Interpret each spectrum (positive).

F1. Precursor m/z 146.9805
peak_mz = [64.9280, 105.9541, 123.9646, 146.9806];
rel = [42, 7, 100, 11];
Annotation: Likely inorganic or metal-containing ion. RT 12.6 min. Collision energy 40.

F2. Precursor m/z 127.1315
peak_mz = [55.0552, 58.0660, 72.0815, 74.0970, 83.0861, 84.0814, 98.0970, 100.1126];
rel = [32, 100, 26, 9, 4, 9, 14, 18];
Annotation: Tentative composition C8H16N+. What was isolated is the M+1 isotope of that ion. The spectrum may be mixed. RT 12.5 min. Collision energy 40.

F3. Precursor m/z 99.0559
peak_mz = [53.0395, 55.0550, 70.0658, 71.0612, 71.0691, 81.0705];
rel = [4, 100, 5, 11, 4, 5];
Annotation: C4H7N2O+; most likely C4H6N2O as [M+H]+. No structure assigned. The spectrum may be mixed. RT 12.4 min. Collision energy 40.

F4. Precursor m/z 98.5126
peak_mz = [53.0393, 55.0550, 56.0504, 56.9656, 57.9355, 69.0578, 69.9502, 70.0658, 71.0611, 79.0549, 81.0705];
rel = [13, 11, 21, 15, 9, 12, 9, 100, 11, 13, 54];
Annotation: Not annotated. The spectrum may be mixed. RT 12.7 min. Collision energy 40.

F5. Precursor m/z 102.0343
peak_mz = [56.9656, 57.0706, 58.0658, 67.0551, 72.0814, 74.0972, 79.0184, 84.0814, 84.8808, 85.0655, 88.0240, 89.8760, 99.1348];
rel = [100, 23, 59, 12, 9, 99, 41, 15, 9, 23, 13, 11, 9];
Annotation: Not annotated. RT 12.7 min. Collision energy 40.

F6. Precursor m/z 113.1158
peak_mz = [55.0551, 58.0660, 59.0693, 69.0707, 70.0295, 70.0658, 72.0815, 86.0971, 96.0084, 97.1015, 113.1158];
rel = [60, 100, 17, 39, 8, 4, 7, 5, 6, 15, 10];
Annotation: Tentative composition C7H14N+. What was isolated is the M+1 isotope of that ion. The spectrum may be mixed. RT 12.6 min. Collision energy 40.

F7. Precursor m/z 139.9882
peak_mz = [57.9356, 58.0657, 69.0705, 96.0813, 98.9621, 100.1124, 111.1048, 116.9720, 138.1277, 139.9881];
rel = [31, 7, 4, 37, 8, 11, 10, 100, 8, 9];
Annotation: Likely inorganic or metal-containing ion. A better scan would help confirm this. RT 12.7 min. Collision energy 40.

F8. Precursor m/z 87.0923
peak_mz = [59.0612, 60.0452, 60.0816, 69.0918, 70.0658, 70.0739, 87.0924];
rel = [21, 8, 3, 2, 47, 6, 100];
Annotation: Mass differences fit NH3 to 70.0658, C2H4 to 59.0612. Tentative formulas, best first: C4H11N2+ (score 0.83, explains 68%). Top candidate: [M+H]+ of C4H10N2. Assuming C4H11N2+: assigned ions: 70.0658 C4H8N+, 60.0816 C3H10N+, 59.0612 C2H7N2+. RT 12.6 min. Collision energy 40.

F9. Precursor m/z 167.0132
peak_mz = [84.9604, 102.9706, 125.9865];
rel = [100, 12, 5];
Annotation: Likely inorganic or metal-containing ion. RT 12.7 min. Collision energy 40.

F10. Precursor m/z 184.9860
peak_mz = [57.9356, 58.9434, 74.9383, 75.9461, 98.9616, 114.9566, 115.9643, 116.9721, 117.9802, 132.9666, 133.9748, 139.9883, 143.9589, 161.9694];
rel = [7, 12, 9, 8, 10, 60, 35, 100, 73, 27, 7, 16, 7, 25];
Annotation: Likely inorganic or metal-containing ion. RT 12.7 min. Collision energy 40.

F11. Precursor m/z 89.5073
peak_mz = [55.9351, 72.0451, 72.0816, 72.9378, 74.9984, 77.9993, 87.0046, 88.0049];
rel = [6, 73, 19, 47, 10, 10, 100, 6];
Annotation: Unassigned. RT 12.7 min. Collision energy 40.

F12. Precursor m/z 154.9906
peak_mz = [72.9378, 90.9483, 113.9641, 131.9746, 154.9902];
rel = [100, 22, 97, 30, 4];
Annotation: Likely inorganic or metal-containing ion. RT 12.7 min. Collision energy 40.

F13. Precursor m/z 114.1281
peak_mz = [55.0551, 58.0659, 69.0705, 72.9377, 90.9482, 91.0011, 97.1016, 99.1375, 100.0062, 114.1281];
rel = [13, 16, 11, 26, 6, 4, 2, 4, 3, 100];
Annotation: Tentative composition C7H16N+. The call may need more than this one scan. The spectrum may be mixed. RT 12.7 min. Collision energy 40.

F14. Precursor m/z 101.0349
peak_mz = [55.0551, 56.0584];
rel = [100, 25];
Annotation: Tentative composition C3H5N2O2+. The spectrum may be mixed. RT 12.6 min. Collision energy 40.

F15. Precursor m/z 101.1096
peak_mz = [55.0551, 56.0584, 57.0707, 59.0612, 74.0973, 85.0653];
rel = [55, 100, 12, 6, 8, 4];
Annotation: Fragments with one fitting formula: 74.0973 C4H12N+, 59.0612 C2H7N2+, 57.0707 C4H9+, 55.0551 C4H7+. The spectrum may be mixed. RT 12.6 min. Collision energy 40.

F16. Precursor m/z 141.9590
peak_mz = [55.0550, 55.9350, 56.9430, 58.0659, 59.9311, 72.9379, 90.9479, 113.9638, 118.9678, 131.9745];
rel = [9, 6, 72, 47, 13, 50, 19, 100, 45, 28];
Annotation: Likely inorganic or metal-containing ion. The spectrum may be mixed. RT 12.7 min. Collision energy 40.

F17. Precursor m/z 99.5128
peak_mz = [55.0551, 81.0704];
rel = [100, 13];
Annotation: Unknown. The spectrum may be mixed. RT 12.7 min. Collision energy 40.

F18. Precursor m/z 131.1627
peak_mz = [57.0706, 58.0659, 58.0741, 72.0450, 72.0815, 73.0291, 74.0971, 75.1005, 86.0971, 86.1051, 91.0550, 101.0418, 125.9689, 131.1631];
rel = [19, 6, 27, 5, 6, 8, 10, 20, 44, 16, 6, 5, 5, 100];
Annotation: Mass differences fit C2H7N to 86.1051, C4H8 to 75.1005. RT 12.6 min. Collision energy 40.

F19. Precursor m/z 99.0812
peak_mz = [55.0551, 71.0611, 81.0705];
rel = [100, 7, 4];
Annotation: C6H11O+; most likely C6H10O as [M+H]+. No structure assigned. The spectrum may be mixed. RT 12.4 min. Collision energy 40.
Peak assignments: m/z 81.0705 C6H9+ loss of H2O | m/z 55.0551 C4H7+ loss of C2H4O
Ranked candidates for C6H10O [M+H]+: Mesityl oxide, CC(=O)C=C(C)C, p=41% | 2-Methyl-2-pentenal, CCC=C(C)C=O, p=5% | 4-Methyl-2-pentenal, CC(C)C=CC=O, p=3% | not listed, p=51%

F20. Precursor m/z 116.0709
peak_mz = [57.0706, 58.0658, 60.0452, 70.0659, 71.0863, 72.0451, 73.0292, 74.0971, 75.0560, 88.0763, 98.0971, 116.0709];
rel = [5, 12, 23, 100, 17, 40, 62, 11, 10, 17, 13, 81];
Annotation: C5H10NO2+; most likely C5H9NO2 as [M+H]+. No structure assigned. The spectrum may be mixed. RT 12.5 min. Collision energy 40.
Peak assignments: m/z 116.0709 precursor | m/z 88.0763 C4H10NO+ loss of CO | m/z 73.0292 C3H5O2+ loss of C2H5N | m/z 72.0451 C3H6NO+ loss of C2H4O | m/z 70.0659 C4H8N+ loss of CH2O2 | m/z 60.0452 C2H6NO+ loss of C3H4O | m/z 58.0658 C3H8N+ loss of C2H2O2 | m/z 57.0706 C4H9+ loss of CHNO2

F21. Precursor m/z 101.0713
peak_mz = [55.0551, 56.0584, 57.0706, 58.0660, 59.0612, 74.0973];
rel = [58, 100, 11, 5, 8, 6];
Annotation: C4H9N2O+; most likely C4H8N2O as [M+H]+. No structure assigned. The spectrum may be mixed. RT 12.4 min. Collision energy 40.

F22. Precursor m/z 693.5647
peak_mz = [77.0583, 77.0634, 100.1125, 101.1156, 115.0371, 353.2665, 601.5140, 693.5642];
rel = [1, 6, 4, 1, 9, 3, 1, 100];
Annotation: Tentative composition C40H78NaO7+. This ion alone may not settle the call. RT 12.6 min. Collision energy 40.

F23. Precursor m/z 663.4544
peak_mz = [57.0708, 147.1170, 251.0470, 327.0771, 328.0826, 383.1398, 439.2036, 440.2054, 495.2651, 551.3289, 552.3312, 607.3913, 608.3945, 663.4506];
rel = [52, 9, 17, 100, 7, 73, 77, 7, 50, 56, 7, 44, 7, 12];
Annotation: The ion is C42H64O4P+. Class: Organic phosphoric acids and derivatives. RT 12.5 min. Collision energy 40.
Peak assignments: m/z 663.4506 precursor | m/z 607.3913 C38H56O4P+ loss of C4H8 | m/z 551.3289 C34H48O4P+ | m/z 439.2036 C26H32O4P+ | m/z 251.0470 C12H12O4P+ | m/z 147.1170 C11H15+ | m/z 57.0708 C4H9+

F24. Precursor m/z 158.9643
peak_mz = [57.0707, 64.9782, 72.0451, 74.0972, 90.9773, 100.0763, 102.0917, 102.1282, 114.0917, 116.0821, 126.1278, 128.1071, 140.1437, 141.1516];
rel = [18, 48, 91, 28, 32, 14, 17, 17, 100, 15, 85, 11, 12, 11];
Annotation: Not annotated. The spectrum may be mixed. RT 12.6 min. Collision energy 40.

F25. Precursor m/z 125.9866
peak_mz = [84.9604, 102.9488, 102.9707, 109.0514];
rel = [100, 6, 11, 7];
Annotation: Likely calcium adduct ion: CaC3H4NO2+. RT 12.7 min. Collision energy 40.

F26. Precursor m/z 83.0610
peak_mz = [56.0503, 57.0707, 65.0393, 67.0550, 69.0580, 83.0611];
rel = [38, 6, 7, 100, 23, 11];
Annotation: Mass differences fit HCN to 56.0503. Fragments with one fitting formula: 56.0503 C3H6N+. RT 12.4 min. Collision energy 40.

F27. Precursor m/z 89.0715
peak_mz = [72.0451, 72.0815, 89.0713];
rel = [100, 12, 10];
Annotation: C3H9N2O+; most likely C3H8N2O as [M+H]+. No structure assigned. RT 12.5 min. Collision energy 40.
Peak assignments: m/z 89.0713 precursor | m/z 72.0451 C3H6NO+ loss of NH3
Ranked candidates for C3H8N2O [M+H]+: 1,1-Dimethylurea, CN(C)C(N)=O, p=7% | alaninamide, CC(N)C(N)=O, p=4% | beta-alaninamide, NCCC(N)=O, p=3% | not listed, p=86%

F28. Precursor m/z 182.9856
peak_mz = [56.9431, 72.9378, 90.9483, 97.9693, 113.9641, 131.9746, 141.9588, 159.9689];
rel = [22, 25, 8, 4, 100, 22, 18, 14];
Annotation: Likely inorganic or metal-containing ion. RT 12.7 min. Collision energy 40.

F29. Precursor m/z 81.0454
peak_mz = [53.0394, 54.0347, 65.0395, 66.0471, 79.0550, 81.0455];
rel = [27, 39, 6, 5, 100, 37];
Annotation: Mass differences fit HCN to 54.0347. Fragments with one fitting formula: 54.0347 C3H4N+, 53.0394 C4H5+. The spectrum may be mixed. RT 12.3 min. Collision energy 40.

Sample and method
Species: Mus musculus
MS platform: ABI Sciex 5600 TripleTOF
This injection: treatment: ovariectomy plus saline injection; material: Feces; chromatography: Reversed phase; ACQUITY UPLC BEH C18 (100 x 2.1mm,1.7um); sample source: feces
Dataset: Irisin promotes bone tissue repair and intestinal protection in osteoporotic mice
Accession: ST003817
